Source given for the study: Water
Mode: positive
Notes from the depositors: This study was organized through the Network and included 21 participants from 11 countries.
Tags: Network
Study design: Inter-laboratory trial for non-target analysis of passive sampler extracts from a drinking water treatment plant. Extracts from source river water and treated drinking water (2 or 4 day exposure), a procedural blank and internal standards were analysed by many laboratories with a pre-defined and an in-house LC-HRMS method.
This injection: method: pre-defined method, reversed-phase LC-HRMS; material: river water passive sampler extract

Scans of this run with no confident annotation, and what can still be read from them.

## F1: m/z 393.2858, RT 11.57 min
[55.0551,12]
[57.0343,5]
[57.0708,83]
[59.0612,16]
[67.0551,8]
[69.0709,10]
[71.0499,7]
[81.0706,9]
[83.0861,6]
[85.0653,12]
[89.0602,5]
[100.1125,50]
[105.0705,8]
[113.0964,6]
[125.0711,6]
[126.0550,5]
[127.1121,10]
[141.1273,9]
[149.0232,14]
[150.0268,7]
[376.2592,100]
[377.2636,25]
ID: [M+NH4]+ of C21H33N3O3; best candidate, uncertain: CC(C)(C)C(=O)Nc1cc(NC(=O)C(C)(C)C)cc(NC(=O)C(C)(C)C)c1. This scan alone may not settle the call.
Possible structures for C21H33N3O3 [M+NH4]+ (probability): CC(C)(C)C(=O)Nc1cc(NC(=O)C(C)(C)C)cc(NC(=O)C(C)(C)C)c1, p=64%; CC(C)CC(=O)Nc1cc(NC(=O)C(C)(C)C)cc(NC(=O)C(C)(C)C)c1, p=3%; none of these, p=33%
Peak assignments: 376.2592: C21H34N3O3+ loss of NH3; 149.0232: C8H5O3+; 141.1273: C9H17O+; 127.1121: C8H15O+; 126.0550: C6H8NO2+; 125.0711: C6H9N2O+; 113.0964: C7H13O+; 105.0705: C8H9+; 100.1125: C6H14N+; 85.0653: C5H9O+; 83.0861: C6H11+; 81.0706: C6H9+; 71.0499: C4H7O+; 69.0709: C5H9+; 67.0551: C5H7+; 59.0612: C2H7N2+; 57.0708: C4H9+; 57.0343: C3H5O+; 55.0551: C4H7+

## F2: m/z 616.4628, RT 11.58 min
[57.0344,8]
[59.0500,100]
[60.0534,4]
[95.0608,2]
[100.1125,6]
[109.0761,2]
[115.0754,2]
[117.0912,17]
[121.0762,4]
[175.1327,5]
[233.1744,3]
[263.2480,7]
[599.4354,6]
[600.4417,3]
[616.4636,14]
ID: Likely PPG (10), CC(O)COC(C)COC(C)COC(C)COC(C)COC(C)COC(C)COC(C)COC(C)COC(C)CO (C30H62O11, [M+NH4]+). Class: Organooxygen compounds.
Possible structures for C30H62O11 [M+NH4]+ (probability): PPG (10), CC(O)COC(C)COC(C)COC(C)COC(C)COC(C)COC(C)COC(C)COC(C)COC(C)CO, p=79%; CC(O)COC(C)COC(C)COC(C)COC(C)COCC(C)OCC(C)OCC(C)OCC(C)OCC(C)O, p=6%; none of these, p=15%
Peak assignments: 616.4636: C30H66NO11+ (precursor); 175.1327: C9H19O3+; 117.0912: C6H13O2+; 59.0500: C3H7O+; 57.0344: C3H5O+

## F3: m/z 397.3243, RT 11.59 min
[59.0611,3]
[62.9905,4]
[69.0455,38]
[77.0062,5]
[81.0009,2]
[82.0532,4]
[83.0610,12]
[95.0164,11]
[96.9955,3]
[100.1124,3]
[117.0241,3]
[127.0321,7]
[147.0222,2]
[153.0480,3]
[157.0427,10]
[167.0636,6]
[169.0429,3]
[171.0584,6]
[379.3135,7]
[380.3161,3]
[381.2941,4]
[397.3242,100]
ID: Fragments with one fitting formula: 100.1124 C6H14N+, 83.0610 C4H7N2+.

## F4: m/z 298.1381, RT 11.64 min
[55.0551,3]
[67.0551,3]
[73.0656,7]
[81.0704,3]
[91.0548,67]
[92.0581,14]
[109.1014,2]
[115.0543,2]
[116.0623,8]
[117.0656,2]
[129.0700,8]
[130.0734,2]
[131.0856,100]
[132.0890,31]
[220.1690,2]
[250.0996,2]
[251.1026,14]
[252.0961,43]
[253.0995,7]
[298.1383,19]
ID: Ion formula C16H23ClNO2+; adduct and structure open. The selected precursor is its M+2 isotope peak.

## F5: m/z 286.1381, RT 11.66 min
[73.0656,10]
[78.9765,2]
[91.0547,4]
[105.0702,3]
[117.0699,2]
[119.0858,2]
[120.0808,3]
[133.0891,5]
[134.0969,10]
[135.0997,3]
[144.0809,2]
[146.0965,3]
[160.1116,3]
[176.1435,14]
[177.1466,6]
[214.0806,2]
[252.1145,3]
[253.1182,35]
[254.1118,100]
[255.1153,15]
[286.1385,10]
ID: Tentative composition C15H23ClNO2+. The selected precursor is its M+2 isotope peak.

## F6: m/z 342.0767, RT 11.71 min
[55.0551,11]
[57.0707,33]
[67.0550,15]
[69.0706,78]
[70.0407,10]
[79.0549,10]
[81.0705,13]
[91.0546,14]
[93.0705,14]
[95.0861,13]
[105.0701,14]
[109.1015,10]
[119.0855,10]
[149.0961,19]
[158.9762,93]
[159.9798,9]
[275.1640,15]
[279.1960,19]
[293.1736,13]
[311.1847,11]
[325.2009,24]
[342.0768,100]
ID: [M+H]+ of C15H17Cl2N3O2; best candidate, uncertain: Propiconazole, CCCC1COC(Cn2cncn2)(c2ccc(Cl)cc2Cl)O1. Class: Benzene and substituted derivatives.
Possible structures for C15H17Cl2N3O2 [M+H]+ (probability): Propiconazole, CCCC1COC(Cn2cncn2)(c2ccc(Cl)cc2Cl)O1, p=56%; none of these, p=44%
Peak assignments: 342.0768: C15H18Cl2N3O2+ (precursor); 158.9762: C7H5Cl2+ loss of C8H13N3O2; 149.0961: C10H13O+ loss of C5H5Cl2N3O; 119.0855: C9H11+; 109.1015: C8H13+; 105.0701: C8H9+; 95.0861: C7H11+; 93.0705: C7H9+; 91.0546: C7H7+; 81.0705: C6H9+; 79.0549: C6H7+; 69.0706: C5H9+; 67.0550: C5H7+; 57.0707: C4H9+; 55.0551: C4H7+

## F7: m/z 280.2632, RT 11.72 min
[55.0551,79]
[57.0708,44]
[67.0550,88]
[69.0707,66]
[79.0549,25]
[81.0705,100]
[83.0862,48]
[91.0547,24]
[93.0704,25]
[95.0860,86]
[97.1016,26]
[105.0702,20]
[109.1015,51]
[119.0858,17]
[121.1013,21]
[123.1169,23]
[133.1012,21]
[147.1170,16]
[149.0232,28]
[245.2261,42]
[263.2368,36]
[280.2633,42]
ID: A weak lead: FA 18:2 amide, C18H33NO, [M+H]+.
Peak assignments: 280.2633: C18H34NO+ (precursor); 263.2368: C18H31O+ loss of NH3; 245.2261: C18H29+ loss of H2O + NH3; 147.1170: C11H15+ loss of C7H19NO; 133.1012: C10H13+ loss of C8H21NO; 123.1169: C9H15+ loss of C9H19NO; 121.1013: C9H13+ loss of C9H21NO; 119.0858: C9H11+ loss of C9H23NO; 109.1015: C8H13+ loss of C10H21NO; 105.0702: C8H9+ loss of C10H25NO; 97.1016: C7H13+ loss of C11H21NO; 95.0860: C7H11+ loss of C11H23NO; 93.0704: C7H9+ loss of C11H25NO; 91.0547: C7H7+ loss of C11H27NO; 83.0862: C6H11+ loss of C12H23NO; 81.0705: C6H9+ loss of C12H25NO; 79.0549: C6H7+; 69.0707: C5H9+; 67.0550: C5H7+; 57.0708: C4H9+; 55.0551: C4H7+

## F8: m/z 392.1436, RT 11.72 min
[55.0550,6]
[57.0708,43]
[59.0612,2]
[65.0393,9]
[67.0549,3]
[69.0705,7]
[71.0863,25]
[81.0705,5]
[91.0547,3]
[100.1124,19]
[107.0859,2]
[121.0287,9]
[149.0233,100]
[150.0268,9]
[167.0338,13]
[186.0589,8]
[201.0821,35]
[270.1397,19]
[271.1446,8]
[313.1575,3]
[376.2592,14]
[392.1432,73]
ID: Fragments with one fitting formula: 149.0233 C8H5O3+, 100.1124 C6H14N+.

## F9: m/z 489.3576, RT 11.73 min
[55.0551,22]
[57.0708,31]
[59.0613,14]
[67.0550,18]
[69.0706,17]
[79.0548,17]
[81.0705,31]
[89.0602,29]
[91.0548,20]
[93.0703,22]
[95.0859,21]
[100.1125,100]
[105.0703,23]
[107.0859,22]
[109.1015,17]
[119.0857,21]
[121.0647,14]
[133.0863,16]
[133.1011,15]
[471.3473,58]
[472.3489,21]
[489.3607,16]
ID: Ion C30H49O5+, likely [M+H]+ of C30H48O5; structure open.
Peak assignments: 489.3607: C30H49O5+ (precursor); 471.3473: C30H47O4+ loss of H2O; 133.1011: C10H13+; 121.0647: C8H9O+; 119.0857: C9H11+; 109.1015: C8H13+; 107.0859: C8H11+; 105.0703: C8H9+; 95.0859: C7H11+; 93.0703: C7H9+; 91.0548: C7H7+; 81.0705: C6H9+; 79.0548: C6H7+; 69.0706: C5H9+; 67.0550: C5H7+; 57.0708: C4H9+; 55.0551: C4H7+

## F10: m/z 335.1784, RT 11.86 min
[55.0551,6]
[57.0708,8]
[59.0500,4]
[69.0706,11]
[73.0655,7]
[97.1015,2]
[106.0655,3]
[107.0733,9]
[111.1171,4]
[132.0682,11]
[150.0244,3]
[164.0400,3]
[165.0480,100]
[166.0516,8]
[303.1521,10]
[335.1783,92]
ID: Ion C18H27N2O2S+, likely [M+H]+ of C18H26N2O2S; structure open.
Peak assignments: 335.1783: C18H27N2O2S+ (precursor); 165.0480: C8H9N2S+ loss of C10H18O2; 132.0682: C8H8N2+•; 111.1171: C8H15+; 73.0655: C4H9O+; 69.0706: C5H9+; 59.0500: C3H7O+; 57.0708: C4H9+; 55.0551: C4H7+

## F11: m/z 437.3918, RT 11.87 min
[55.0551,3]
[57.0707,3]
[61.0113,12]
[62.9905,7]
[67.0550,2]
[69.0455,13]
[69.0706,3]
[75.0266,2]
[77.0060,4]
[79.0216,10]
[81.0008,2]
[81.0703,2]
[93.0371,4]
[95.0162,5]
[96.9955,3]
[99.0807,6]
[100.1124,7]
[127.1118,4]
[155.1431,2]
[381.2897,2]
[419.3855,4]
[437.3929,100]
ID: Fragments with one fitting formula: 155.1431 C10H19O+, 127.1118 C8H15O+, 100.1124 C6H14N+, 99.0807 C6H11O+, 81.0703 C6H9+.

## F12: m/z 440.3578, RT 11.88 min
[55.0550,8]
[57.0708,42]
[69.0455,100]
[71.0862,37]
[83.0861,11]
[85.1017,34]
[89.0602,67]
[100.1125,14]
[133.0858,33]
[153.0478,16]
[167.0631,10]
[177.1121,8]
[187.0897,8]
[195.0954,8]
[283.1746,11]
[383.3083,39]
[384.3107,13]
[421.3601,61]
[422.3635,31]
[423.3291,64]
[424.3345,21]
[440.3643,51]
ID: Fragments with one fitting formula: 133.0858 C6H13O3+, 100.1125 C6H14N+, 89.0602 C4H9O2+, 85.1017 C6H13+, 83.0861 C6H11+.

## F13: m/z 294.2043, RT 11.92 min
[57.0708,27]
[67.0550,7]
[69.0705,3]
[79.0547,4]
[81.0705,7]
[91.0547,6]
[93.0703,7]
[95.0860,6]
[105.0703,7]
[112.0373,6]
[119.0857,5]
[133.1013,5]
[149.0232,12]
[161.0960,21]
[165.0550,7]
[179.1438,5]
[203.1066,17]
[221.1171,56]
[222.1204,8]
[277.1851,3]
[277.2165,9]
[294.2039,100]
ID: Fragments with one fitting formula: 161.0960 C11H13O+, 95.0860 C7H11+, 93.0703 C7H9+, 91.0547 C7H7+, 81.0705 C6H9+, 79.0547 C6H7+.

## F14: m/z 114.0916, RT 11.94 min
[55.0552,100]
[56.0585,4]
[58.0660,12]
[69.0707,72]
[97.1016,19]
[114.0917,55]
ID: Tentative composition C6H12NO+. The call may need more than this one scan.
Possible structures for C6H11NO [M+H]+ (probability): Caprolactam, OC1=NCCCCC1, p=50%; none of these, p=50%
Peak assignments: 114.0917: C6H12NO+ (precursor); 69.0707: C5H9+ loss of CH3NO; 58.0660: C3H8N+ loss of C3H4O; 55.0552: C4H7+ loss of C2H5NO

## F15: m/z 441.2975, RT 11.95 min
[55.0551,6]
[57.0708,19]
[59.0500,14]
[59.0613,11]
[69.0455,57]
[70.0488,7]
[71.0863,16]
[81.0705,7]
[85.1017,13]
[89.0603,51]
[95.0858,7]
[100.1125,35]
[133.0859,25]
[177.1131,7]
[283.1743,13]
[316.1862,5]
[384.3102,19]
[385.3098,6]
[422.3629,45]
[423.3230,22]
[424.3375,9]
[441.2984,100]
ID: Ion formula C26H42NaO4+; adduct and structure open. This ion alone may not settle the call.
